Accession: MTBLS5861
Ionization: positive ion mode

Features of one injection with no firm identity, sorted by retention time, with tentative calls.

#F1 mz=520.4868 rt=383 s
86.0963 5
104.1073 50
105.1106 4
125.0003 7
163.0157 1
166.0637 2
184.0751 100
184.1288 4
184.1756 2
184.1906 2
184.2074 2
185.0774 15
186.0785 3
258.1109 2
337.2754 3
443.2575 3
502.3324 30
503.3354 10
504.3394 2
Low-mass fragments fit 104.1073 C5H14NO+, 86.0963 C5H12N+. Possible markers: 104.1073 (choline). Ranked ion formulas (unconfirmed): C32H62N3O2+ (score 0.08, explains 45%). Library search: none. The spectrum may be mixed.

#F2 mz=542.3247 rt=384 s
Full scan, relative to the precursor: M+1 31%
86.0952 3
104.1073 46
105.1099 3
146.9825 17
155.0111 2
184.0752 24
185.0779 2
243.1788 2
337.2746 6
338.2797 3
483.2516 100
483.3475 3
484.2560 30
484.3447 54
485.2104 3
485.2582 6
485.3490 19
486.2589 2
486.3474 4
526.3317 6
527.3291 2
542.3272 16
Likely formula C26H50NO7P ([M+Na]+, ion C26H50NNaO7P+). Likely class: Glycerophospholipids.
Peak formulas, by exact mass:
  m/z 542.3272 precursor
  m/z 483.2516 C23H41NaO7P+
  m/z 146.9825 C2H5NaO4P+
  m/z 104.1073 C5H14NO+

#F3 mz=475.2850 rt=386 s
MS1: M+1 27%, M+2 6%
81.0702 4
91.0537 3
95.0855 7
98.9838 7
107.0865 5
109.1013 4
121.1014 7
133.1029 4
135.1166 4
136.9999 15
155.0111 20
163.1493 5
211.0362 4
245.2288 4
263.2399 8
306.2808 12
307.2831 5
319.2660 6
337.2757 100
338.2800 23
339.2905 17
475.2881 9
Tentative composition C24H44O7P+.
Peak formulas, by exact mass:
  m/z 475.2881 precursor
  m/z 339.2905 C21H39O3+
  m/z 337.2757 C21H37O3+
  m/z 319.2660 C21H35O2+
  m/z 163.1493 C12H19+
  m/z 155.0111 C3H8O5P+
  m/z 136.9999 C3H6O4P+
  m/z 135.1166 C10H15+
  m/z 121.1014 C9H13+
  m/z 109.1013 C8H13+
  m/z 107.0865 C8H11+
  m/z 98.9838 H4O4P+
  m/z 95.0855 C7H11+
  m/z 81.0702 C6H9+

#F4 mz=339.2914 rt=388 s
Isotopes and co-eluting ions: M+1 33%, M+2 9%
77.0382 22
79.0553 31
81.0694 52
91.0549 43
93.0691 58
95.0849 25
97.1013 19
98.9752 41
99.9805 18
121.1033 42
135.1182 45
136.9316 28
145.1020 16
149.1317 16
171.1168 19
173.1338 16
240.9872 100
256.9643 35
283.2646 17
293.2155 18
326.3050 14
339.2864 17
Low-mass fragments fit 135.1182 C10H15+, 97.1013 C7H13+, 91.0549 C7H7+, 79.0553 C6H7+, 77.0382 C6H5+. Possible markers: 91.0549 (benzyl or tropylium). No confident formula. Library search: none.

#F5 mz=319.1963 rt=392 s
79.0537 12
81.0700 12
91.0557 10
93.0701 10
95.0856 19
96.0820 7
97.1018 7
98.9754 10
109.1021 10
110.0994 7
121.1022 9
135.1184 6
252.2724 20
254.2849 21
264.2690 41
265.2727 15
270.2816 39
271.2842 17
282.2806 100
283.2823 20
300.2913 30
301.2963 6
Low-mass fragments fit 135.1184 C10H15+, 121.1022 C9H13+, 109.1021 C8H13+, 97.1018 C7H13+, 96.0820 C6H10N+, 95.0856 C7H11+, 93.0701 C7H9+, 81.0700 C6H9+. No confident formula. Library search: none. The spectrum may be mixed.

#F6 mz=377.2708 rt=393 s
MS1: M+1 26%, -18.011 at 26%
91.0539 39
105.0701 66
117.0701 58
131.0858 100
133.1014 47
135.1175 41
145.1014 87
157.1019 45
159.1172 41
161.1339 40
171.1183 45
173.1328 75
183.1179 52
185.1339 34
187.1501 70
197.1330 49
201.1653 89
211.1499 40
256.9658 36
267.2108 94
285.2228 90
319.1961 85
Tentative composition C23H37O4+.
Peak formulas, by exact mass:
  m/z 285.2228 C20H29O+
  m/z 267.2108 C20H27+
  m/z 201.1653 C15H21+
  m/z 197.1330 C15H17+
  m/z 185.1339 C14H17+
  m/z 183.1179 C14H15+
  m/z 173.1328 C13H17+
  m/z 171.1183 C13H15+
  m/z 161.1339 C12H17+
  m/z 159.1172 C12H15+
  m/z 157.1019 C12H13+
  m/z 145.1014 C11H13+
  m/z 135.1175 C10H15+
  m/z 133.1014 C10H13+
  m/z 131.0858 C10H11+
  m/z 117.0701 C9H9+
  m/z 105.0701 C8H9+
  m/z 91.0539 C7H7+

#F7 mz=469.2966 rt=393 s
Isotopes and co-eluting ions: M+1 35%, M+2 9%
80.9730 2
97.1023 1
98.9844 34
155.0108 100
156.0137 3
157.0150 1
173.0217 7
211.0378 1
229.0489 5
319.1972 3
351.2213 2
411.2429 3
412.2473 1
A weak lead: LPG O-16:1, C22H45O8P, [M+H]+.
Peak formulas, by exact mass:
  m/z 173.0217 C3H10O6P+
  m/z 155.0108 C3H8O5P+
  m/z 98.9844 H4O4P+

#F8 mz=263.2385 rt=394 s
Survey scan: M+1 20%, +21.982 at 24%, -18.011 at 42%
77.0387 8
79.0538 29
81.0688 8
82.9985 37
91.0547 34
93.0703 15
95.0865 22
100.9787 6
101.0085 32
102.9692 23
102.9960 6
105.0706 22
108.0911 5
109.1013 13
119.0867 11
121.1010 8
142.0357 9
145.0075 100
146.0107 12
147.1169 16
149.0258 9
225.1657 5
Tentative composition C18H31O+. Some main peaks are unassigned, so the spectrum may be mixed.

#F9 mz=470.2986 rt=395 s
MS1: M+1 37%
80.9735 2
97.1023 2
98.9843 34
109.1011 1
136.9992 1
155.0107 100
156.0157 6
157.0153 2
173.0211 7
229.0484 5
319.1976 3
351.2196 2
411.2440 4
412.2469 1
Probably LPG O-16:1, C22H45O8P, as [M+H]+. What was isolated is the M+1 isotope of that ion.

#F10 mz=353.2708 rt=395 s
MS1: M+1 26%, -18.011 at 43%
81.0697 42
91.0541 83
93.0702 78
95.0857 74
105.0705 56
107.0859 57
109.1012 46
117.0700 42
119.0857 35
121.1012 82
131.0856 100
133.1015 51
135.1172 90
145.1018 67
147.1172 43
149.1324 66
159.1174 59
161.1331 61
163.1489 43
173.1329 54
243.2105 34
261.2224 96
Likely formula C21H36O4 ([M+H]+, ion C21H37O4+).
Peak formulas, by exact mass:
  m/z 261.2224 C18H29O+
  m/z 243.2105 C18H27+
  m/z 173.1329 C13H17+
  m/z 163.1489 C12H19+
  m/z 161.1331 C12H17+
  m/z 159.1174 C12H15+
  m/z 149.1324 C11H17+
  m/z 147.1172 C11H15+
  m/z 145.1018 C11H13+
  m/z 135.1172 C10H15+
  m/z 133.1015 C10H13+
  m/z 131.0856 C10H11+
  m/z 121.1012 C9H13+
  m/z 119.0857 C9H11+
  m/z 117.0700 C9H9+
  m/z 109.1012 C8H13+
  m/z 107.0859 C8H11+
  m/z 105.0705 C8H9+
  m/z 95.0857 C7H11+
  m/z 93.0702 C7H9+
  m/z 91.0541 C7H7+
  m/z 81.0697 C6H9+

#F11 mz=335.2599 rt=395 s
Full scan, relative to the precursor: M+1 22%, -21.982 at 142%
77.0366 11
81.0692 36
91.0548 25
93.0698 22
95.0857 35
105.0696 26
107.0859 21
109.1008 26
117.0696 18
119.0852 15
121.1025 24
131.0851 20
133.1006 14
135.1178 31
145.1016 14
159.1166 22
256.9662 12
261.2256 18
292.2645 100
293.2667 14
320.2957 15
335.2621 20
The ion is C21H35O3+.
Peak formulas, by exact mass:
  m/z 335.2621 precursor
  m/z 159.1166 C12H15+
  m/z 145.1016 C11H13+
  m/z 135.1178 C10H15+
  m/z 133.1006 C10H13+
  m/z 131.0851 C10H11+
  m/z 121.1025 C9H13+
  m/z 119.0852 C9H11+
  m/z 117.0696 C9H9+
  m/z 109.1008 C8H13+
  m/z 107.0859 C8H11+
  m/z 105.0696 C8H9+
  m/z 95.0857 C7H11+
  m/z 93.0698 C7H9+
  m/z 91.0548 C7H7+
  m/z 81.0692 C6H9+

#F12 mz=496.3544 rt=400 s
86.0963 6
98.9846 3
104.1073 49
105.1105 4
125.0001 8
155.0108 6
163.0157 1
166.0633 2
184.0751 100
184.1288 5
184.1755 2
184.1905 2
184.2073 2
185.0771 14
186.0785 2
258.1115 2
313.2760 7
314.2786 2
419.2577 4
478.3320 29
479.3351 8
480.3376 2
Low-mass fragments fit 104.1073 C5H14NO+, 86.0963 C5H12N+. Possible markers: 104.1073 (choline). No confident formula. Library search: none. The spectrum may be mixed.

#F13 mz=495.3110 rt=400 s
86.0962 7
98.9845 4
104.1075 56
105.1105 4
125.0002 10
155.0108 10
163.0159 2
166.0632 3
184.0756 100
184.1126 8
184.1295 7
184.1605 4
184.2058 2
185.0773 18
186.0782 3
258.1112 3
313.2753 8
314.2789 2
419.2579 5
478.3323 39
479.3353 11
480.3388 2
Low-mass fragments fit 104.1075 C5H14NO+, 86.0962 C5H12N+. Possible markers: 104.1075 (choline). No confident formula. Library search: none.

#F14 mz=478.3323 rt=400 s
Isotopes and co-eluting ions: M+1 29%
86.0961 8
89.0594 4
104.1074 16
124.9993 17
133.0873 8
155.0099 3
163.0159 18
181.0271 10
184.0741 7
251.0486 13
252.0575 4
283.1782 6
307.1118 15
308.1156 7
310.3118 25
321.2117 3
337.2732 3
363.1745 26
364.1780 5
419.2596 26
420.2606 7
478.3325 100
A weak lead: LPC O-16:2, C24H48NO6P, [M+H]+.
Peak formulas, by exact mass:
  m/z 478.3325 precursor
  m/z 419.2596 C21H40O6P+
  m/z 337.2732 C21H37O3+
  m/z 310.3118 C20H40NO+
  m/z 184.0741 C5H15NO4P+
  m/z 181.0271 C5H10O5P+
  m/z 163.0159 C5H8O4P+
  m/z 155.0099 C3H8O5P+
  m/z 124.9993 C2H6O4P+
  m/z 104.1074 C5H14NO+
  m/z 86.0961 C5H12N+

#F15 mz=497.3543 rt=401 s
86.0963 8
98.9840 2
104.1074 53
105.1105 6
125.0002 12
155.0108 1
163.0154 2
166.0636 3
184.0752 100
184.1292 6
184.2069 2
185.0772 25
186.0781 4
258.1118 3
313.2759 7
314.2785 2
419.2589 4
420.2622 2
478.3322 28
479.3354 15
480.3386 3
Low-mass fragments fit 104.1074 C5H14NO+, 86.0963 C5H12N+. Possible markers: 104.1074 (choline). No confident formula. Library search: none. The spectrum may be mixed.

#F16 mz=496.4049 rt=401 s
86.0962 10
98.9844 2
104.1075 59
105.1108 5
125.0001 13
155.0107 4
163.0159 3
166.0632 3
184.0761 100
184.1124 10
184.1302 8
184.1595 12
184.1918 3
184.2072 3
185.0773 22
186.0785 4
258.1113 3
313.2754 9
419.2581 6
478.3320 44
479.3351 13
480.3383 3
Low-mass fragments fit 104.1075 C5H14NO+, 86.0962 C5H12N+. Possible markers: 104.1075 (choline). No confident formula. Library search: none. The spectrum may be mixed.

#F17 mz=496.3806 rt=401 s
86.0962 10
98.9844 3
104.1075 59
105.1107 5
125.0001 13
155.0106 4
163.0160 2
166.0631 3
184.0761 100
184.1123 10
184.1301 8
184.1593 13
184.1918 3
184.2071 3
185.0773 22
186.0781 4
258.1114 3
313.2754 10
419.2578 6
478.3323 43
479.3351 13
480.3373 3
Low-mass fragments fit 104.1075 C5H14NO+, 86.0962 C5H12N+. Possible markers: 104.1075 (choline). No confident formula. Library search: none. The spectrum may be mixed.

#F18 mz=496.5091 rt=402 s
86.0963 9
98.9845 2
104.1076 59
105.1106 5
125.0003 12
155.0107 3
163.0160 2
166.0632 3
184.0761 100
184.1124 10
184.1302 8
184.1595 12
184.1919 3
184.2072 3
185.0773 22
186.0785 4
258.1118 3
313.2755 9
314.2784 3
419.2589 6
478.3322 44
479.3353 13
Low-mass fragments fit 104.1076 C5H14NO+, 86.0963 C5H12N+. Possible markers: 104.1076 (choline). No confident formula. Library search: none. The spectrum may be mixed.

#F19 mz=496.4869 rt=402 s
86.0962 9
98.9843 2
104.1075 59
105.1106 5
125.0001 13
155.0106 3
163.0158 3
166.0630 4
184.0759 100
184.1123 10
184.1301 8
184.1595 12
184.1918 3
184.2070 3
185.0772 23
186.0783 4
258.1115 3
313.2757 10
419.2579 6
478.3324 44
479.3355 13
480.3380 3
Low-mass fragments fit 104.1075 C5H14NO+, 86.0962 C5H12N+. Possible markers: 104.1075 (choline). No confident formula. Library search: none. The spectrum may be mixed.

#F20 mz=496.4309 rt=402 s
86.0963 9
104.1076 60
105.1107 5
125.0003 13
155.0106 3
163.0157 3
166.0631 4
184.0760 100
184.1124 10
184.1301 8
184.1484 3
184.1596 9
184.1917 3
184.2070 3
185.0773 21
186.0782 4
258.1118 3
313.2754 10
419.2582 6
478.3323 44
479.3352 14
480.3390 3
Low-mass fragments fit 104.1076 C5H14NO+, 86.0963 C5H12N+. Possible markers: 104.1076 (choline). No confident formula. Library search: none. The spectrum may be mixed.

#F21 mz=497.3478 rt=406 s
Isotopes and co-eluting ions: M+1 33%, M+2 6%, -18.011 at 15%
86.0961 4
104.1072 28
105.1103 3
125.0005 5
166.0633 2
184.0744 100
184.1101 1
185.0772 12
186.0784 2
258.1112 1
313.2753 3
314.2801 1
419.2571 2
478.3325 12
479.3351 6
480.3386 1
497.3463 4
Tentative composition C24H51NO7P+. Likely class: Glycerophospholipids. What was isolated is the M+1 isotope of that ion.

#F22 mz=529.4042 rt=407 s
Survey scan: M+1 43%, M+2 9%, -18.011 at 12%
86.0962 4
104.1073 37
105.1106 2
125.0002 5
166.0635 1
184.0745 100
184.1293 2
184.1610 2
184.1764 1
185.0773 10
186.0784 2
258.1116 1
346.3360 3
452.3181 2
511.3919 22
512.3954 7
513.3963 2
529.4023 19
Mass differences fit H2O to 511.3919. Low-mass fragments fit 104.1073 C5H14NO+. Possible markers: 104.1073 (choline). Ranked ion formulas (unconfirmed): C25H58N2O7P+ (score 0.08, explains 85%). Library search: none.
